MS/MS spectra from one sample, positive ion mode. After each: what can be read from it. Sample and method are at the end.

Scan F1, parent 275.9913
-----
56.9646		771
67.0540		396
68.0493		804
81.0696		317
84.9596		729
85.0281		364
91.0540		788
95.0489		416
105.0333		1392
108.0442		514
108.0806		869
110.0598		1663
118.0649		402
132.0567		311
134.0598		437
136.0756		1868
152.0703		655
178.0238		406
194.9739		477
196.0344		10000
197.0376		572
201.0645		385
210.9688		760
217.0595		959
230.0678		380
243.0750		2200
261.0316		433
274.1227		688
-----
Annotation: Losses from the precursor: SO3 to 196.0344. Small ions: 108.0442 C6H6NO+, 68.0493 C4H6N+. No formula scored well. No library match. CE 50.

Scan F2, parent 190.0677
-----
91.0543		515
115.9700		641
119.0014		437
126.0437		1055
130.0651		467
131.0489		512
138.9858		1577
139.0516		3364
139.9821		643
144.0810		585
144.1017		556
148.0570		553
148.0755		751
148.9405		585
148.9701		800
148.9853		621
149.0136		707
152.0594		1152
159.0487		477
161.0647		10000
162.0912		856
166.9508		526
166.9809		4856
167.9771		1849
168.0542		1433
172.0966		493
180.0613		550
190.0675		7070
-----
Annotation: Small ions: 144.0810 C10H10N+, 91.0543 C7H7+. No formula scored well. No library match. CE 20.

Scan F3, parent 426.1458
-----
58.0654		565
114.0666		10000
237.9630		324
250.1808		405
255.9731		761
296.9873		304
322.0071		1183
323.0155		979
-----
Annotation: Small ions: 114.0666 C4H8N3O+, 58.0654 C3H8N+. No formula scored well. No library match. CE 25.

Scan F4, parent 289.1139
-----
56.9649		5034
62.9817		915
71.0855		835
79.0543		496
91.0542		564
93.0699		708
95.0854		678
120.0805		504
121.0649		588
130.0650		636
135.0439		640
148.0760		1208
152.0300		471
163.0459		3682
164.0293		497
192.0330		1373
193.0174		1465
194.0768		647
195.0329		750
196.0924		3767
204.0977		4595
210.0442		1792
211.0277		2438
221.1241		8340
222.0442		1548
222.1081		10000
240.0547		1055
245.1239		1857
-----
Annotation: Losses from the precursor: CO2 to 245.1239. Small ions: 130.0650 C9H8N+, 120.0805 C8H10N+, 95.0854 C7H11+, 91.0542 C7H7+, 71.0855 C5H11+. No formula scored well. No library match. CE 50.

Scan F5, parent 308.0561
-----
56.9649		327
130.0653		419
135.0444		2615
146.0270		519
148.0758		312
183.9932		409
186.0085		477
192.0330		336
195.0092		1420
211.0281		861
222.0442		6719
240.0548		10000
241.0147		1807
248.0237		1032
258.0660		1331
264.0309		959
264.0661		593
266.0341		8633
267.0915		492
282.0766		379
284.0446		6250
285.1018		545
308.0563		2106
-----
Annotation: Reads as metal adduct ion. Confidence 0.56. CE 25.

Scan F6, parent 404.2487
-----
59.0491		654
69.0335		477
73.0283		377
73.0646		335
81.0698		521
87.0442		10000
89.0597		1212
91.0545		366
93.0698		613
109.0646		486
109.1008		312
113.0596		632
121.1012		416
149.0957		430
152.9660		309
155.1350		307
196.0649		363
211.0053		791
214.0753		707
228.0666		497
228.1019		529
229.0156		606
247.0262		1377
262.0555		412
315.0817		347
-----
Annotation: Small ions: 113.0596 C6H9O2+, 93.0698 C7H9+, 89.0597 C4H9O2+, 87.0442 C4H7O2+, 81.0698 C6H9+, 59.0491 C3H7O+. No formula scored well. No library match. CE 50.

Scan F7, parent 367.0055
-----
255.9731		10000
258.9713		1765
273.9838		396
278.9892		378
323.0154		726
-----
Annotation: Reads as inorganic or metal-containing ion. Confidence 0.80. CE 25.

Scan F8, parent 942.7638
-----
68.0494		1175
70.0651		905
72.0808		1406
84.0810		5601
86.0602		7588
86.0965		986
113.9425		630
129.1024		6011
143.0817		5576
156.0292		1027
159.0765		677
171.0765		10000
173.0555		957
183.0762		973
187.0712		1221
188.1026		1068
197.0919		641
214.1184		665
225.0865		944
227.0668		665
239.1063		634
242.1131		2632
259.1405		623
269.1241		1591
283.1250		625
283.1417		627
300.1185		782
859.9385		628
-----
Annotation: Small ions: 173.0555 C6H9N2O4+, 171.0765 C7H11N2O3+, 159.0765 C6H11N2O3+, 156.0292 C6H6NO4+, 143.0817 C6H11N2O2+, 129.1024 C6H13N2O+, 86.0965 C5H12N+, 86.0602 C4H8NO+, 84.0810 C5H10N+, 72.0808 C4H10N+, 70.0651 C4H8N+, 68.0494 C4H6N+. Commonly read as 84.0810 (lysine or pipecolate immonium), though other structures fit. No formula scored well. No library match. CE 50.

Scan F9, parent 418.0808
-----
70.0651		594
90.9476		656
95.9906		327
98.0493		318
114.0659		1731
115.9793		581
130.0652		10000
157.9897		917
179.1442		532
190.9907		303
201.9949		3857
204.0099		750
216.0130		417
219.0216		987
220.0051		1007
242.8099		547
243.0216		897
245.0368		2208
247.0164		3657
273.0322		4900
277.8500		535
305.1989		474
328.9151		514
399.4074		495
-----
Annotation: Small ions: 130.0652 C9H8N+, 114.0659 C4H8N3O+, 70.0651 C4H8N+. Commonly read as 130.0652 (indole methylene), though other structures fit. No formula scored well. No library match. CE 60.

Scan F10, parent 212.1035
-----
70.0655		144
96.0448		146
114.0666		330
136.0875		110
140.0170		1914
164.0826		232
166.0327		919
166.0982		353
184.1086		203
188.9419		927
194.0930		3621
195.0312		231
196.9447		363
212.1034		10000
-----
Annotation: Tentative composition C9H14N3O3+. This spectrum alone may not be enough to confirm it. CE 25.

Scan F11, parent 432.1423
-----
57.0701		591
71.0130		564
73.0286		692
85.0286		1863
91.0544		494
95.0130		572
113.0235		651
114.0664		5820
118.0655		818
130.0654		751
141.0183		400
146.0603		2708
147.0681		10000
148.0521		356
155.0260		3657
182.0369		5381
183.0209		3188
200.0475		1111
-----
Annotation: Reads as siloxane background ion. A better scan would help confirm this. Confidence 0.93. CE 60.

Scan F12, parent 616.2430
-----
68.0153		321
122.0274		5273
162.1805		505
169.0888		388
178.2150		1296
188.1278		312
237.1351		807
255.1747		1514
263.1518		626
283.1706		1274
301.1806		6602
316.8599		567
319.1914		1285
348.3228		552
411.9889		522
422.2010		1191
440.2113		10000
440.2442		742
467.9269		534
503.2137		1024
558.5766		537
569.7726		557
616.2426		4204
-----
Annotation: Likely formula C28H41NO12S ([M+H]+, ion C28H42NO12S+). A better scan would help confirm this. Confidence 0.86. CE 20.
Peak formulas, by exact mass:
m/z 122.0274 C3H8NO2S+
m/z 255.1747 C18H23O+
m/z 283.1706 C19H23O2+
m/z 301.1806 C19H25O3+
m/z 319.1914 C19H27O4+
m/z 422.2010 C22H32NO5S+
m/z 440.2113 C22H34NO6S+
m/z 440.2442 C26H34NO5+
m/z 503.2137 C23H35O12+
m/z 616.2426 precursor

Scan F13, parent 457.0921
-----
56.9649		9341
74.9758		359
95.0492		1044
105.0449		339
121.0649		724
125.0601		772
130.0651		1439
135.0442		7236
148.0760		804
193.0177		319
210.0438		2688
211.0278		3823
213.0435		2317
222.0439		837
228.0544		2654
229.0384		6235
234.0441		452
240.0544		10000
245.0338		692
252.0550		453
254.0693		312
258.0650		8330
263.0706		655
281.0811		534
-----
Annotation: Small ions: 130.0651 C9H8N+, 125.0601 C7H9O2+, 121.0649 C8H9O+, 95.0492 C6H7O+. No formula scored well. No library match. CE 60.

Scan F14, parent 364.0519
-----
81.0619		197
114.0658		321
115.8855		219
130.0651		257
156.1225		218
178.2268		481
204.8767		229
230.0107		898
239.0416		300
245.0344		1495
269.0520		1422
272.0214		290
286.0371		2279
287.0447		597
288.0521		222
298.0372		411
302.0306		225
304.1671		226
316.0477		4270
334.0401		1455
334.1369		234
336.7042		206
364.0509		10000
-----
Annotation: Losses from the precursor: CH4S to 316.0477. Small ions: 130.0651 C9H8N+. No formula scored well. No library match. CE 25.

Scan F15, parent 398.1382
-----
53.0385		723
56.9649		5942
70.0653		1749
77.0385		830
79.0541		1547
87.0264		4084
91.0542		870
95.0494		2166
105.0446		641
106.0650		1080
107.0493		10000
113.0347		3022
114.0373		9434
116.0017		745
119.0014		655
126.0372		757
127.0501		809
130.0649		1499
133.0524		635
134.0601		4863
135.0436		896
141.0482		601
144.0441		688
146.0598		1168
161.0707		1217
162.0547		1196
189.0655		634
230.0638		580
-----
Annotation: Likely formula C17H23N3O6S ([M+H]+, ion C17H24N3O6S+). Confidence 0.86. CE 80.
Peak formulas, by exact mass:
m/z 53.0385 C4H5+
m/z 70.0653 C4H8N+
m/z 77.0385 C6H5+
m/z 79.0541 C6H7+
m/z 87.0264 C4H7S+
m/z 91.0542 C7H7+
m/z 95.0494 C6H7O+
m/z 105.0446 C6H5N2+
m/z 106.0650 C7H8N+
m/z 107.0493 C7H7O+
m/z 113.0347 C4H5N2O2+
m/z 114.0373 C5H8NS+
m/z 126.0372 C6H8NS+
m/z 127.0501 C5H7N2O2+
m/z 130.0649 C9H8N+
m/z 134.0601 C8H8NO+
m/z 135.0436 C8H7O2+
m/z 141.0482 C6H9N2S+
m/z 144.0441 C9H6NO+
m/z 146.0598 C9H8NO+
m/z 161.0707 C9H9N2O+
m/z 162.0547 C9H8NO2+
m/z 189.0655 C10H9N2O2+
m/z 230.0638 C13H12NOS+

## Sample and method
Organism listed for the study: Homo sapiens
Project: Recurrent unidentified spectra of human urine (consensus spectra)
